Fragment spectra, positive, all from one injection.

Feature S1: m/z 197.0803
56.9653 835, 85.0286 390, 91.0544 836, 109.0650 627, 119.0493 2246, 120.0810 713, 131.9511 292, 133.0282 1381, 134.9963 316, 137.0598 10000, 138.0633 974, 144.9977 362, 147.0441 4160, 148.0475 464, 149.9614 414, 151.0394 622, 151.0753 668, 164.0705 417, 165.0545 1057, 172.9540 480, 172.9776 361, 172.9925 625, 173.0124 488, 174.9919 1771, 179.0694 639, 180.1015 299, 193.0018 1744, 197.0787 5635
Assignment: Neutral losses: CH4O to 165.0545, C2H4O2 to 137.0598. Formula candidates: C10H13O4+ (score 0.85, explains 59%). If right, neutral C10H12O4, [M+H]+. If C10H13O4+: peaks explained: 179.0694 C10H11O3+, 165.0545 C9H9O3+, 151.0753 C9H11O2+, 151.0394 C8H7O3+, 147.0441 C9H7O2+, 137.0598 C8H9O2+, 133.0282 C8H5O2+, 119.0493 C8H7O+, 109.0650 C7H9O+, 91.0544 C7H7+. Retention time: 26 s.

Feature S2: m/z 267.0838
56.9654 92, 69.0340 105 (C4H5O+), 71.0495 261 (C4H7O+), 83.0495 105 (C5H7O+), 85.0286 646 (C4H5O2+), 87.0442 247 (C4H7O2+), 89.0598 94 (C4H9O2+), 97.0285 247 (C5H5O2+), 98.9843 107, 101.0597 279 (C5H9O2+), 111.0438 102 (C6H7O2+), 113.9635 223, 115.0391 112 (C5H7O3+), 129.0550 121 (C6H9O3+), 135.0440 339 (C8H7O2+), 136.0620 316, 137.0601 103 (C8H9O2+), 138.0914 204, 177.0549 103 (C10H9O3+), 182.0811 201, 201.0760 96 (C9H13O5+), 205.0479 388 (C9H10NaO4+), 215.0919 194 (C10H15O5+), 219.0190 128, 222.1489 99, 227.0528 113 (C8H12NaO6+), 259.0640 101, 267.0839 10000 (precursor)
Assignment: Ion formula probably C11H16NaO6+. Estimated probability 0.63. Retention time: 27 s.

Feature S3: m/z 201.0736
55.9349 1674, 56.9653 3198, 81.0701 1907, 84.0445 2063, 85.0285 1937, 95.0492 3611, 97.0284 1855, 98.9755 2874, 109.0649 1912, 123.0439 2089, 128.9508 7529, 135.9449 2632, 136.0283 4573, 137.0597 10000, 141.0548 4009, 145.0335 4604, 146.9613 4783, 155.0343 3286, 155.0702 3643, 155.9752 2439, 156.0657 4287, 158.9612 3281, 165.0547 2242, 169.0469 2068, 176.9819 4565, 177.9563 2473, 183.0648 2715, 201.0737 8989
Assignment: Ion formula probably C7H14NaO5+. This spectrum alone may not be enough to confirm it. Much of the strong signal is not assigned to this ion. Retention time: 26 s.

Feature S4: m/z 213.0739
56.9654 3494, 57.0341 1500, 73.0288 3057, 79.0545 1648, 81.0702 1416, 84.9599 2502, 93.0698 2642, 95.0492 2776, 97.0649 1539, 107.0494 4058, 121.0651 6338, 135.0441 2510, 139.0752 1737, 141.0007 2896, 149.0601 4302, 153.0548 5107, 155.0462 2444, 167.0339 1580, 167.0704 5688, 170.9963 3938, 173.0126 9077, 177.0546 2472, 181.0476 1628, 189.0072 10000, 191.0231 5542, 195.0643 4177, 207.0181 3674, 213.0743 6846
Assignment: Neutral losses: H2O to 195.0643, CH4O to 181.0476. Low-mass fragments fit 93.0698 C7H9+, 81.0702 C6H9+, 73.0288 C3H5O2+, 57.0341 C3H5O+. Retention time: 30 s.

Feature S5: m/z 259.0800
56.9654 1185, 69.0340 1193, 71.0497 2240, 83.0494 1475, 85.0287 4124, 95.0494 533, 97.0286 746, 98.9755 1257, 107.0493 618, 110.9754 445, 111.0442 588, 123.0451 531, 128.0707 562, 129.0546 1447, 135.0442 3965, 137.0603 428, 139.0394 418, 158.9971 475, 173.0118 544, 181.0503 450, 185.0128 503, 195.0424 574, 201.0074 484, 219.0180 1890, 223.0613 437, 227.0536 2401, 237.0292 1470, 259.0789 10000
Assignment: Neutral losses: CH4O to 227.0536. Low-mass fragments fit 139.0394 C7H7O3+, 123.0451 C7H7O2+, 85.0287 C4H5O2+, 71.0497 C4H7O+, 69.0340 C4H5O+. Retention time: 28 s.

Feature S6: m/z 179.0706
56.9653 2103, 58.0656 2256, 59.0496 1256 (C3H7O+), 67.0546 417 (C5H7+), 73.0287 1622 (C3H5O2+), 79.0545 682 (C6H7+), 84.9598 713, 85.0283 703 (C4H5O2+), 91.0542 1973 (C7H7+), 95.0492 703 (C6H7O+), 105.0336 2752 (C7H5O+), 105.0701 727 (C8H9+), 119.0492 9448 (C8H7O+), 120.0523 1013, 121.0648 738 (C8H9O+), 133.0649 605 (C9H9O+), 134.0603 436, 136.0755 781, 137.0602 1248 (C8H9O2+), 147.0442 10000 (C9H7O2+), 148.0478 1101, 153.0504 691, 155.9748 1335, 161.0593 426 (C10H9O2+), 162.0550 442, 162.0913 1397, 174.9855 392, 179.0695 3128 (precursor)
Assignment: Tentatively Methyl 4-hydroxycinnamate, COC(=O)C=Cc1ccc(O)cc1 (C10H10O3, [M+H]+). This scan alone may not settle the call. Estimated probability 0.54. Retention time: 29 s.
Structure candidates for C10H10O3 [M+H]+, most likely first: Methyl 4-hydroxycinnamate, COC(=O)C=Cc1ccc(O)cc1 0.54; methyl 3-(oxepin-4-yl)prop-2-enoate, COC(=O)C=CC1=CC=COC=C1 0.11; methyl (2E,4E)-5-(furan-3-yl)penta-2,4-dienoate, COC(=O)C=CC=Cc1ccoc1 0.05; other 0.30

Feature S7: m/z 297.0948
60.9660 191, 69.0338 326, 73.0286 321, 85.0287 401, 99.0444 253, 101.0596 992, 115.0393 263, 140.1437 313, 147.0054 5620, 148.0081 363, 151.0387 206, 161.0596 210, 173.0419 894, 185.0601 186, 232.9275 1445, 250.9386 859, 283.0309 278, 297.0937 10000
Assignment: Low-mass fragments fit 85.0287 C4H5O2+, 73.0286 C3H5O2+, 69.0338 C4H5O+. Formula candidates: C12H18NaO7+ (score 0.30, explains 63%). Retention time: 31 s.

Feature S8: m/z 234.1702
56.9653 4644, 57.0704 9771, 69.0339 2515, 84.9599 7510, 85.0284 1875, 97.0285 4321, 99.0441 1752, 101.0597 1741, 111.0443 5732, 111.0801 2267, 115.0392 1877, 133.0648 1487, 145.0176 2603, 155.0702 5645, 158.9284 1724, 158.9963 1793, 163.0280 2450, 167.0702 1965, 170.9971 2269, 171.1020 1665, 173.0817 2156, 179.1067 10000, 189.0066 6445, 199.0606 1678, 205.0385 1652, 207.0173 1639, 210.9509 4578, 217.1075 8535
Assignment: Ion formula probably C11H24NO4+. This scan alone may not settle the call. Much of the strong signal is not assigned to this ion. Retention time: 31 s.

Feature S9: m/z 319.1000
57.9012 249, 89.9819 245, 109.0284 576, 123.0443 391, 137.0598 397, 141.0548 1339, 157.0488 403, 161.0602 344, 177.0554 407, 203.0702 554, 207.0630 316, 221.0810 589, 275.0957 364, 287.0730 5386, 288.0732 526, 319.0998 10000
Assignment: Neutral losses: CH4O to 287.0730. Formula candidates: C17H19O4S+ (score 0.51, explains 75%). If right, neutral C17H18O4S, [M+H]+. If C17H19O4S+: fragment formulas: 287.0730 C16H15O3S+, 221.0810 C12H13O4+, 203.0702 C12H11O3+, 177.0554 C10H9O3+, 161.0602 C10H9O2+, 157.0488 C7H9O4+, 141.0548 C7H9O3+, 137.0598 C8H9O2+, 123.0443 C7H7O2+, 109.0284 C6H5O2+. Retention time: 26 s.

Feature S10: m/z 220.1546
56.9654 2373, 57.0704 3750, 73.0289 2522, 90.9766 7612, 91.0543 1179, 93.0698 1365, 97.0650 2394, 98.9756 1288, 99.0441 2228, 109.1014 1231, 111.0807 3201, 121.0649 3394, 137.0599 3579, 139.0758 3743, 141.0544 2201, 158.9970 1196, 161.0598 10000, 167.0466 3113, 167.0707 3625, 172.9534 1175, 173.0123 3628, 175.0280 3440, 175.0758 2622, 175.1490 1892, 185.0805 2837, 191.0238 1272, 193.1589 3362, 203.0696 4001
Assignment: Ion formula probably C10H22NO4+. This scan alone may not settle the call. Much of the strong signal is not assigned to this ion. Retention time: 29 s.

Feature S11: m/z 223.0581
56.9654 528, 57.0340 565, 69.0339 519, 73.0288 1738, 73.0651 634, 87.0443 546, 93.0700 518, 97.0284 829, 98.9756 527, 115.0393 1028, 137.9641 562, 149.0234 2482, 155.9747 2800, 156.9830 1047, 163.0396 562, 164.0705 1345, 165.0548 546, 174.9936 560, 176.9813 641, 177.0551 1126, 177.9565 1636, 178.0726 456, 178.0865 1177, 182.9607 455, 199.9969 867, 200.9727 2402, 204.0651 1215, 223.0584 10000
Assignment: Ion formula probably C9H12NaO5+. Another ion of the same compound would help confirm this. Retention time: 31 s.

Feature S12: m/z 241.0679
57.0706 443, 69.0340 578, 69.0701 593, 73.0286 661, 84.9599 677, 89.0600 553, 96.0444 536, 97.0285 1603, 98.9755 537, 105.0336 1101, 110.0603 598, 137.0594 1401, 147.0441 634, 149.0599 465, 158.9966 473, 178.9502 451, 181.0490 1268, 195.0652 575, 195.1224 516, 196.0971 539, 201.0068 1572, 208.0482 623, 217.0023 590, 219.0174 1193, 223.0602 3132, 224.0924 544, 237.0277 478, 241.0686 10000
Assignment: Ion formula probably C9H14NaO6+. This scan alone may not settle the call. Retention time: 26 s.

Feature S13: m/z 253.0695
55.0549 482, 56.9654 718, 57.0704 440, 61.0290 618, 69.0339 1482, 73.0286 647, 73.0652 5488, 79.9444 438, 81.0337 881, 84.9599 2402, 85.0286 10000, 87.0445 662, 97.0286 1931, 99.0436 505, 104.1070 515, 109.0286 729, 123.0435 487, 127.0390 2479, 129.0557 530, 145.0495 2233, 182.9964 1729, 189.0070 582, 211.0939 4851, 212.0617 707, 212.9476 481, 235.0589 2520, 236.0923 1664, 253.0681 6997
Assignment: Neutral losses: H2O to 235.0589. Low-mass fragments fit 129.0557 C6H9O3+, 104.1070 C5H14NO+, 87.0445 C4H7O2+, 85.0286 C4H5O2+, 73.0652 C4H9O+, 73.0286 C3H5O2+, 69.0339 C4H5O+, 61.0290 C2H5O2+. Retention time: 34 s.

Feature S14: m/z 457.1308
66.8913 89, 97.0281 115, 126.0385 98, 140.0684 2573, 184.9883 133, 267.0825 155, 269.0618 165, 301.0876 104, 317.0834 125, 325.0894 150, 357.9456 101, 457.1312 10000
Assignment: Likely formula C18H26O12 ([M+Na]+, ion C18H26NaO12+). Retention time: 32 s.

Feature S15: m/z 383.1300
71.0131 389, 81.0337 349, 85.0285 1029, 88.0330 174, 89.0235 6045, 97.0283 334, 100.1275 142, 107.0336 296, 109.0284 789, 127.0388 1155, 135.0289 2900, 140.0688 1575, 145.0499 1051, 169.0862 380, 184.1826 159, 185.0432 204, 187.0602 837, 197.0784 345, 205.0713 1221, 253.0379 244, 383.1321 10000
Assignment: Low-mass fragments fit 89.0235 C3H5O3+, 85.0285 C4H5O2+, 71.0131 C3H3O2+. Retention time: 27 s.

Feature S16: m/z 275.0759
57.0340 415 (C3H5O+), 69.0339 1147 (C4H5O+), 73.0287 658 (C3H5O2+), 85.0285 562 (C4H5O2+), 87.0443 1178 (C4H7O2+), 88.0757 269, 97.0285 1432 (C5H5O2+), 115.0391 1140 (C5H7O3+), 125.0234 7173 (C6H5O3+), 126.0266 535, 133.0495 604 (C5H9O4+), 143.0340 10000 (C6H7O4+), 144.0373 689, 232.9280 468, 275.0752 344 (precursor)
Assignment: Likely formula C11H14O8 ([M+H]+, ion C11H15O8+). Estimated probability 0.87. Retention time: 31 s.

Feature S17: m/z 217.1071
56.9653 312, 83.0493 822 (C5H7O+), 84.9599 946, 85.0286 651 (C4H5O2+), 89.0598 727 (C4H9O2+), 93.0700 534 (C7H9+), 97.0284 680 (C5H5O2+), 99.0439 541 (C5H7O2+), 101.0599 634 (C5H9O2+), 111.0441 3728 (C6H7O2+), 117.0548 713 (C5H9O3+), 129.0549 1015 (C6H9O3+), 129.0701 303, 137.0598 952 (C8H9O2+), 139.0392 303 (C7H7O3+), 153.0546 324 (C8H9O3+), 155.0703 5488 (C8H11O3+), 156.0744 709, 165.0542 308 (C9H9O3+), 173.0810 4500 (C8H13O4+), 174.0843 554, 183.0651 606 (C9H11O4+), 194.9436 2690, 199.0282 348, 199.0968 713 (C10H15O4+), 200.0912 336, 201.0755 1124 (C9H13O5+), 217.1059 10000 (precursor)
Assignment: [M+H]+ of C10H16O5; a weak lead is Lactone G (AA-DEG), O=C1CCCCC(=O)OCCOCCO1 or something close to it. Estimated probability 0.56. Retention time: 34 s.
Structure candidates for C10H16O5 [M+H]+, most likely first: Lactone G (AA-DEG), O=C1CCCCC(=O)OCCOCCO1 0.36; other 0.64

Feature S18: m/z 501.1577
67.9829 140, 71.0132 205 (C3H3O2+), 79.9995 176, 89.0238 1250 (C3H5O3+), 108.0647 184, 123.0456 165, 127.0387 153 (C6H7O3+), 135.0291 360 (C4H7O5+), 140.0684 314, 195.8939 174, 228.8611 209, 355.1016 691, 501.1587 10000 (precursor)
Assignment: Ion formula probably C20H30NaO13+. Estimated probability 0.79. Retention time: 29 s.

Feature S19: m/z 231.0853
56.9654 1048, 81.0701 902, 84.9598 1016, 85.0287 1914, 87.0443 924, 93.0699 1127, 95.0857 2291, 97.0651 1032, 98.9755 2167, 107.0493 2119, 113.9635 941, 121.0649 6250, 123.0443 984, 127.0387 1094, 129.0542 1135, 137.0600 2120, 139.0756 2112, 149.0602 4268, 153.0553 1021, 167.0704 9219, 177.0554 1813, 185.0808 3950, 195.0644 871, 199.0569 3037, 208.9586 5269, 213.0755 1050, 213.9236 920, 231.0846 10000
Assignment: Neutral losses: H2O to 213.0755, CH2O2 to 185.0808, CH2O2 + H2O to 167.0704. Low-mass fragments fit 153.0553 C8H9O3+, 95.0857 C7H11+, 93.0699 C7H9+, 87.0443 C4H7O2+, 85.0287 C4H5O2+, 81.0701 C6H9+. Retention time: 27 s.

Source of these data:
Mass spectrometer: Q Exactive
Sample metadata: material: bedding; run type: medium control
Dataset: ONR RatStudy
